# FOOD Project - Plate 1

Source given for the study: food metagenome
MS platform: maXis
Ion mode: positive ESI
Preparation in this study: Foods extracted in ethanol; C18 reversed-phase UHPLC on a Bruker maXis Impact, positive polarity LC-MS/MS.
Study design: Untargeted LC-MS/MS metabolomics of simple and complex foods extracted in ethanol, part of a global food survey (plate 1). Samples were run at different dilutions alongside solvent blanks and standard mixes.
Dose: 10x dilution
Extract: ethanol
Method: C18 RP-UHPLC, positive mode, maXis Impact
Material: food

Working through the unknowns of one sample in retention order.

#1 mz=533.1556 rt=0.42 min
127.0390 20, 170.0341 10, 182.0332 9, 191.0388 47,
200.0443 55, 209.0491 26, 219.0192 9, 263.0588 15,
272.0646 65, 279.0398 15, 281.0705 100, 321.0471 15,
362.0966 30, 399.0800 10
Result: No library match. No formula scored well. Losses from the precursor: C12H20O10 to 209.0491. Low-mass fragments fit 127.0390 C6H7O3+.

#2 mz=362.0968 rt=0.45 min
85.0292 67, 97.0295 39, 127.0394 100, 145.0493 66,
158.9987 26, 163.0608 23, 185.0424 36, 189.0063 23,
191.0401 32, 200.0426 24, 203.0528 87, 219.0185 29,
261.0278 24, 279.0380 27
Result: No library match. No formula scored well. Low-mass fragments fit 127.0394 C6H7O3+.

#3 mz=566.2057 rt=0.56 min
225.0301 1, 242.0984 3, 247.0356 1, 256.0737 1,
274.0836 1, 386.0780 2, 386.1415 40 = C15H25NNaO9+, 387.0695 1,
387.1462 5, 388.1452 2, 404.1526 56 = C15H27NNaO10+, 405.1580 9,
406.1580 2, 566.2059 100 = precursor
Result: Best ion formula, uncertain: C21H37NNaO15+. (p = 0.66)

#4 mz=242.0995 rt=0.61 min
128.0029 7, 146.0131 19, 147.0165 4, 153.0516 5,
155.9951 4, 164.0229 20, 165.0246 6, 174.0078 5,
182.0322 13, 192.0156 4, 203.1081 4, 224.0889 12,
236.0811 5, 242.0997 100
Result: Ion formula C9H17NNaO5+; adduct and structure open. Another ion of the same compound would help confirm this.

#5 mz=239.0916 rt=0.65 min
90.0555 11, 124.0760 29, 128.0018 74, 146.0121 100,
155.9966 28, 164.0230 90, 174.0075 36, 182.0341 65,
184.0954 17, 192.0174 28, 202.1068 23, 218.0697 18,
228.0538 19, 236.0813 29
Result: Likely calcium adduct ion: CaC6H19N2O5+. (p = 0.64)

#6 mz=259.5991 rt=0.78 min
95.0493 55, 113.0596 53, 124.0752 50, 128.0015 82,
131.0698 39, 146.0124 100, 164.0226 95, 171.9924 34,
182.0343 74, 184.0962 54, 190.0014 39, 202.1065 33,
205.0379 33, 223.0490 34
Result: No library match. No formula scored well.

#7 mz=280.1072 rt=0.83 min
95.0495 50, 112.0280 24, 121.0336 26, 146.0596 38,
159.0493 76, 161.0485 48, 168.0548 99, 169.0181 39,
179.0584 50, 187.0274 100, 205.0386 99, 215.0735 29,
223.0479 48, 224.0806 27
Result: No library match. No formula scored well. Low-mass fragments fit 95.0495 C6H7O+.

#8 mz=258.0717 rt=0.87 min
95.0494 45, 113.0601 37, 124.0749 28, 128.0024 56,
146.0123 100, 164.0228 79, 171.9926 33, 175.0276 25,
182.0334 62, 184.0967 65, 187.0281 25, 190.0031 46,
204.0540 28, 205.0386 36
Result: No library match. No formula scored well.

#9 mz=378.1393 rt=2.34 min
95.0128 19 = C5H3O2+, 124.0750 15 = C7H10NO+, 129.0184 9 = C5H5O4+, 141.0178 58 = C6H5O4+,
142.0865 13 = C7H12NO2+, 177.0386 58 = C6H9O6+, 184.0948 23, 201.0388 53 = C8H9O6+,
213.0401 19 = C9H9O6+, 248.0757 100 = C9H14NO7+, 249.0800 9, 258.0592 11,
342.1203 11, 360.1278 35 = C15H22NO9+ (H2O lost)
Result: Best ion formula, uncertain: C15H24NO10+. (p = 0.61).
Candidates for C15H23NO10 [M+H]+, with the chance of each: CC(C)(CO)C(O)C(=O)NCCC(=O)OC1=C(O)C(=O)OC1C(O)CO 23%; CC(=O)NC1C(C)OC(CO)C(OC2OC(C(=O)O)=CC(O)C2O)C1O 6%; other 71%

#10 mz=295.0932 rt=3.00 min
81.0440 4 = C4H5N2+, 106.0404 11 = C5H4N3+, 108.0541 22, 120.0444 37 = C7H6NO+,
124.0507 5 = C5H6N3O+, 130.9986 4, 134.0392 3, 148.0607 6,
149.0131 4, 176.0562 100 = C7H6N5O+, 177.0563 8, 193.0208 7,
215.0324 4, 295.0939 30 = precursor
Result: Ion formula C14H11N6O2+; adduct and structure open. (p = 0.97).
Candidates for C14H12N6O3 [M+H-H2O]+, with the chance of each: Pteroic acid, Nc1nc(O)c2nc(CNc3ccc(C(=O)O)cc3)cnc2n1 30%; other 70%

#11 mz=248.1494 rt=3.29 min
85.0659 16, 95.0493 16 = C6H7O+, 98.0239 14 = C4H4NO2+, 101.0587 9,
102.0535 15, 113.0582 9, 118.0868 100 = C5H12NO2+, 124.0755 54 = C7H10NO+,
142.0863 23 = C7H12NO2+, 160.0967 16 = C7H14NO3+ (C4H8O2 lost), 184.0970 27 = C9H14NO3+ (C2H8O2 lost), 202.1076 18 = C9H16NO4+ (C2H6O lost),
212.1285 11 = C11H18NO3+ (2 H2O lost), 230.1376 23
Result: [M+H]+ of C11H21NO5, probably CCOC(=O)CCNC(=O)C(O)C(C)(C)CO. (p = 0.72).
Candidates for C11H21NO5 [M+H]+, with the chance of each: CCOC(=O)CCNC(=O)C(O)C(C)(C)CO 72%; other 28%

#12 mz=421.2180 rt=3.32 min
98.0242 3, 116.0337 3, 124.0758 5 = C7H10NO+, 142.0861 8 = C7H12NO2+,
160.0962 2, 184.0963 13 = C9H14NO3+, 202.1070 100 = C9H16NO4+, 203.1113 12
Result: Tentatively CC(C)(CO)C(O)C(=O)NCCC(=O)OCC(C)(C)C(O)C(=O)NCCC(=O)O or a related isomer (C18H32N2O9, [M+H]+). (p = 0.51).
Candidates for C18H32N2O9 [M+H]+, with the chance of each: CC(C)(CO)C(O)C(=O)NCCC(=O)OCC(C)(C)C(O)C(=O)NCCC(=O)O 28%; CC(C)(CO)C(O)C(=O)NCCC(=O)OC(=O)CCNC(=O)C(O)C(C)(C)CO 26%; other 46%

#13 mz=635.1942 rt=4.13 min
137.0600 7 = C8H9O2+, 156.0760 3, 179.0710 4 = C10H11O3+, 311.0807 12,
327.0837 14 = C16H16NaO6+, 328.0842 2, 331.0998 22 = C12H20NaO9+, 333.0653 5 = C9H17O13+,
361.0624 11 = C10H17O14+, 362.0585 3, 379.0710 11 = C10H19O15+, 380.0679 3,
489.1370 6 = C22H26NaO11+, 635.1948 100 = precursor
Result: Tentatively Neohesperidin dihydrochalcone, COc1ccc(CCC(=O)c2c(O)cc(OC3OC(CO)C(O)C(O)C3OC3OC(C)C(O)C(O)C3O)cc2O)cc1O or a related isomer (C28H36O15, [M+Na]+). Likely class: Flavonoids. (p = 0.56).
Candidates for C28H36O15 [M+Na]+, with the chance of each: Neohesperidin dihydrochalcone, COc1ccc(CCC(=O)c2c(O)cc(OC3OC(CO)C(O)C(O)C3OC3OC(C)C(O)C(O)C3O)cc2O)cc1O 56%; COc1cc(CCC(=O)c2c(O)cc(OC3OC(CO)C(O)C(O)C3OC3OC(C)C(O)C(O)C3O)cc2O)ccc1O 23%; COc1ccc(CCC(=O)c2c(O)cc(OC3C(OC4C(O)OC(CO)C(O)C4O)OC(C)C(O)C3O)cc2O)cc1O 3%; other 18%

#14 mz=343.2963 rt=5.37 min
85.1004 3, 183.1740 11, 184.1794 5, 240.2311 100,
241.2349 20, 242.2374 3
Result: Ion formula C19H39N2O3+; adduct and structure open.

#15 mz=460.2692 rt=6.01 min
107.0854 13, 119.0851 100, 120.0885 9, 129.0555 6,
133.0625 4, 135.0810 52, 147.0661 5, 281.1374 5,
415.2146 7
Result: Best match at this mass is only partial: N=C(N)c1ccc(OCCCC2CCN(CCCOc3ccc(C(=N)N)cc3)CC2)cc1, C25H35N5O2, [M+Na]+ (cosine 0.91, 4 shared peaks). No formula scored well. Low-mass fragments fit 135.0810 C9H11O+, 119.0851 C9H11+, 107.0854 C8H11+.

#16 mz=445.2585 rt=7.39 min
95.0868 19, 119.0853 18 = C9H11+, 133.1011 27 = C10H13+, 145.1012 36 = C11H13+,
159.1168 27 = C12H15+, 173.1318 26 = C13H17+, 177.0397 19 = C6H9O6+, 183.0656 22 = C9H11O4+,
187.1479 20 = C14H19+, 201.1635 43 = C15H21+, 215.1801 19 = C16H23+, 229.0702 100 = C10H13O6+,
269.2256 20 = C20H29+, 445.2589 87 = precursor
Result: Best ion formula, uncertain: C26H37O6+. (p = 0.52)

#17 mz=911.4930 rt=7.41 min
199.0209 4, 229.0695 2, 269.2256 15 = C20H29+, 270.2317 3,
445.2592 5 = C26H37O6+, 446.2586 5, 447.2723 2, 467.2398 100 = C26H36NaO6+,
468.2438 26, 469.2500 4
Result: Best ion formula, uncertain: C52H72NaO12+. (p = 0.70)

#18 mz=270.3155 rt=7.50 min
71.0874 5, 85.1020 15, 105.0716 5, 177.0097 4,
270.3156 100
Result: Ion formula C18H40N+; adduct and structure open.

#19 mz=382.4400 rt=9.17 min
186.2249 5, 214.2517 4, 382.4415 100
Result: Best ion formula, uncertain: C26H56N+.

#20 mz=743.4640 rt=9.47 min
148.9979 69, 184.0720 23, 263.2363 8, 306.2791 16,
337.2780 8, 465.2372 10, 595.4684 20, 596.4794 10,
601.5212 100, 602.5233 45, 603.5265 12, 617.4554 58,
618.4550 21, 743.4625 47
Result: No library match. No formula scored well.

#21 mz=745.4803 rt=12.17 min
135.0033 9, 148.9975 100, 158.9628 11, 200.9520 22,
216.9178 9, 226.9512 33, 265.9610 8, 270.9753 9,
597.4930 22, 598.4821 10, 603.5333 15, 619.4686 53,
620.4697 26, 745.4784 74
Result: Likely formula C41H71O8P ([M+Na]+, ion C41H71NaO8P+).
